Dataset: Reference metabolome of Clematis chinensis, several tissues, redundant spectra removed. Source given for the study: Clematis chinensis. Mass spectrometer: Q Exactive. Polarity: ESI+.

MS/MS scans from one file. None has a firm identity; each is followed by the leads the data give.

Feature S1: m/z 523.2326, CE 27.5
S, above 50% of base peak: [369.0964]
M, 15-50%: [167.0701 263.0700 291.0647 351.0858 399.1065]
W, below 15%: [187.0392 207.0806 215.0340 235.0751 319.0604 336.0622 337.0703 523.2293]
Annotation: Likely formula C30H34O8 ([M+H]+, ion C30H35O8+). Confidence 0.72.
Peaks: 523.2293 = C30H35O8+ precursor | 399.1065 = C21H19O8+ | 369.0964 = C20H17O7+ | 351.0858 = C20H15O6+ | 337.0703 = C19H13O6+ | 319.0604 = C19H11O5+ | 291.0647 = C18H11O4+ | 263.0700 = C17H11O3+ | 235.0751 = C16H11O2+ | 215.0340 = C12H7O4+ | 207.0806 = C15H11O+ | 187.0392 = C11H7O3+ | 167.0701 = C9H11O3+

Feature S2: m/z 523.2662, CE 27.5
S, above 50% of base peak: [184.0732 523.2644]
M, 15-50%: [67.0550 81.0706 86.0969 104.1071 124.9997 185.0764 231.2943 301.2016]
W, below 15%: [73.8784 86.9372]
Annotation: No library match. Formula: undetermined. Small ions: 104.1071 C5H14NO+, 86.0969 C5H12N+, 81.0706 C6H9+, 67.0550 C5H7+.

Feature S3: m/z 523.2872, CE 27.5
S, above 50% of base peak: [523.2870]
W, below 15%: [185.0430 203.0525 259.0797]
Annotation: Ion formula probably C26H44NaO9+. Confidence 0.89.
Peaks: 523.2870 = C26H44NaO9+ precursor | 259.0797 = C9H16NaO7+ | 203.0525 = C6H12NaO6+ | 185.0430 = C6H10NaO5+
